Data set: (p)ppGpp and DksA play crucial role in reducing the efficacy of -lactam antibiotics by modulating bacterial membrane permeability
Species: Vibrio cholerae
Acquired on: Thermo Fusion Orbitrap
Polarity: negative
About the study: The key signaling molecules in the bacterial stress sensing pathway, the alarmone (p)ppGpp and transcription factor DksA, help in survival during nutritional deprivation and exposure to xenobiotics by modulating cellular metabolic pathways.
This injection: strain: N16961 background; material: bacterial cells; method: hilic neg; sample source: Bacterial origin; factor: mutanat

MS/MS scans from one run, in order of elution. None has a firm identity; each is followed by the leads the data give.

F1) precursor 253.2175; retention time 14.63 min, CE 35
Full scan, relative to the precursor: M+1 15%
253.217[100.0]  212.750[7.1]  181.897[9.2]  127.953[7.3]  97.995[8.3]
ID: Ion formula probably C16H29O2-.

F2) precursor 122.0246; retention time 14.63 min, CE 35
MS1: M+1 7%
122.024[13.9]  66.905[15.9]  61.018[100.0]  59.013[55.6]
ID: Ion formula probably C6H4NO2-.

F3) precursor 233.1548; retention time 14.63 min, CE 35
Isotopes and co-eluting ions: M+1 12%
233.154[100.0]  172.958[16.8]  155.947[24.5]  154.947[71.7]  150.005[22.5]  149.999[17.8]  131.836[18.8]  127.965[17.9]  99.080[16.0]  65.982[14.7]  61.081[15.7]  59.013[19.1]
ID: The ion is C15H21O2-. This scan alone may not settle the call. Much of the strong signal is not assigned to this ion.

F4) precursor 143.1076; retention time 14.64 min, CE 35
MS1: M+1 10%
143.107[27.4][C8H15O2- (precursor)]  86.892[2.8]  80.916[4.3]  59.014[100.0][C2H3O2- (C6H12 lost)]
ID: C8H15O2-; most likely C8H16O2 as [M-H]-. No structure assigned.
Chance of each structure for C8H16O2 [M-H]-: Hexyl acetate, CCCCCCOC(C)=O (25%) | something else (75%)

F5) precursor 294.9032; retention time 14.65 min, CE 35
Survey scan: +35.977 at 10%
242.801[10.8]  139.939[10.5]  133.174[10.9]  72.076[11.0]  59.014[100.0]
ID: Probably not a sample metabolite as such: salt cluster ion, C4H6O8ClK2-. This scan alone may not settle the call.

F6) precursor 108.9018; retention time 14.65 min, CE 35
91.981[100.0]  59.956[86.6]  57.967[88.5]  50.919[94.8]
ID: Likely inorganic or metal-containing ion.

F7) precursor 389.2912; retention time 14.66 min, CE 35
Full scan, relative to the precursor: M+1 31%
263.859[7.0]  217.074[6.4]  192.958[8.8]  143.920[7.2]  59.014[100.0][C2H3O2-]
ID: Ion formula probably C21H41O6-.

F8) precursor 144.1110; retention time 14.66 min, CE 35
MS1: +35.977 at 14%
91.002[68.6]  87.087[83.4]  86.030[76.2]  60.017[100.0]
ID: Ion formula probably C8H15O2-. What was isolated is the M+1 isotope of that ion.

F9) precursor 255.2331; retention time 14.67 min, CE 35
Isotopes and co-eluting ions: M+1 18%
255.233[68.5][C16H31O2- (precursor)]  253.254[2.6]  178.113[3.3]  172.056[3.2]  169.034[2.4]  156.990[4.0]  116.972[2.8]  109.943[2.5]  59.014[100.0][C2H3O2-]
ID: The ion is C16H31O2-. This scan alone may not settle the call.
Chance of each structure for C16H32O2 [M-H]-: Tetradecyl acetate, CCCCCCCCCCCCCCOC(C)=O (22%) | tetradecan-2-yl acetate, CCCCCCCCCCCCC(C)OC(C)=O (4%) | tetradecan-6-yl acetate, CCCCCCCCC(CCCCC)OC(C)=O (3%) | something else (71%)

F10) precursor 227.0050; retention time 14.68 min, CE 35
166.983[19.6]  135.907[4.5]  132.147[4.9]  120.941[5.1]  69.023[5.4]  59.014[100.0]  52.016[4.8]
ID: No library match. Ranked ion formulas (unconfirmed): C6H11O5S2- (score 0.77, explains 65%). Top candidate: [M-H]- of C6H12O5S2. Under C6H11O5S2-: assigned ions: 166.983 C4H7O3S2-, 120.941 C2HO2S2-, 59.014 C2H3O2-. The spectrum may be mixed.

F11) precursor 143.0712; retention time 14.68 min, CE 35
125.042[2.9]  104.903[2.6]  80.916[3.6]  59.014[100.0][C2H3O2- (C5H8O lost)]
ID: C7H11O3-; most likely C7H12O3 as [M-H]-. No structure assigned. The spectrum may be mixed.

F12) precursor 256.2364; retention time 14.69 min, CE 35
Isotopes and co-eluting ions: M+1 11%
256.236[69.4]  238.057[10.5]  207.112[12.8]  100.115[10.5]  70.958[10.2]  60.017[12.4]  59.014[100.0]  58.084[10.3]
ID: C16H31O2-; most likely C16H32O2 as [M-H]-. No structure assigned. What was isolated is the M+1 isotope of that ion.

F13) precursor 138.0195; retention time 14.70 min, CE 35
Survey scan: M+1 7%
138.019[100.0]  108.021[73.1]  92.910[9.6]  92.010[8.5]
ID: C6H4NO3-; most likely C6H5NO3 as [M-H]-. No structure assigned.

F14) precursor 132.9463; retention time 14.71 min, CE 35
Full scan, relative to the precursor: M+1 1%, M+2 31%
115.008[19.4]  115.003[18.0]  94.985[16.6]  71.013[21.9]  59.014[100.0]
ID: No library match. No confident formula.

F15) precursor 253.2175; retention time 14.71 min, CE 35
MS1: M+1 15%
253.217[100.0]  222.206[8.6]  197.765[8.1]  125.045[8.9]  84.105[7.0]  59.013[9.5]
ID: Ion formula probably C16H29O2-.

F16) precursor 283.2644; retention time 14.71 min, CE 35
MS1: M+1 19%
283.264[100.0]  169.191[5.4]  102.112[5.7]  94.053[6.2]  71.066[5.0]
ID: Ion formula probably C18H35O2-.

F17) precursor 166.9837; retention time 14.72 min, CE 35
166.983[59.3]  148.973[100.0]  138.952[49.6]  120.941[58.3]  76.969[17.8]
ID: Likely inorganic or metal-containing ion.

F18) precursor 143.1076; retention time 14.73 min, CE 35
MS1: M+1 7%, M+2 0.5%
143.107[29.0][C8H15O2- (precursor)]  80.916[4.9]  78.050[3.1]  59.013[100.0][C2H3O2- (C6H12 lost)]
ID: C8H15O2-; most likely C8H16O2 as [M-H]-. No structure assigned.
Chance of each structure for C8H16O2 [M-H]-: Hexyl acetate, CCCCCCOC(C)=O (25%) | something else (75%)

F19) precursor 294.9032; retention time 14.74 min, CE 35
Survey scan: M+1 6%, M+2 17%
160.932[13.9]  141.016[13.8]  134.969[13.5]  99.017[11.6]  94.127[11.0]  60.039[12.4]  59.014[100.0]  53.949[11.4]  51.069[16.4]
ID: Probably not a sample metabolite as such: salt cluster ion, C4H6O8ClK2-. This scan alone may not settle the call.

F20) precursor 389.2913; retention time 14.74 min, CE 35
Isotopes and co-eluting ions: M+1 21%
311.793[6.1]  192.958[12.6]  192.887[7.6]  125.154[7.1]  107.914[7.2]  59.014[100.0][C2H3O2-]
ID: Ion formula probably C21H41O6-.

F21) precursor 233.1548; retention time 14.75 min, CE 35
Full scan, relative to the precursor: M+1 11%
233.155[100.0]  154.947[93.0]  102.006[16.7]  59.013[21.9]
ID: Ion formula probably C15H21O2-.

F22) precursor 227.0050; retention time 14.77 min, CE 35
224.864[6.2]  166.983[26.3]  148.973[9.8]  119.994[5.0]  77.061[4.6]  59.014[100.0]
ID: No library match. Ranked ion formulas (unconfirmed): C6H11O5S2- (score 0.87, explains 81%). Top candidate: [M-H]- of C6H12O5S2. Under C6H11O5S2-: main product ions: 166.983 C4H7O3S2-, 148.973 C4H5O2S2-, 77.061 C3H9O2-, 59.014 C2H3O2-. The spectrum may be mixed.
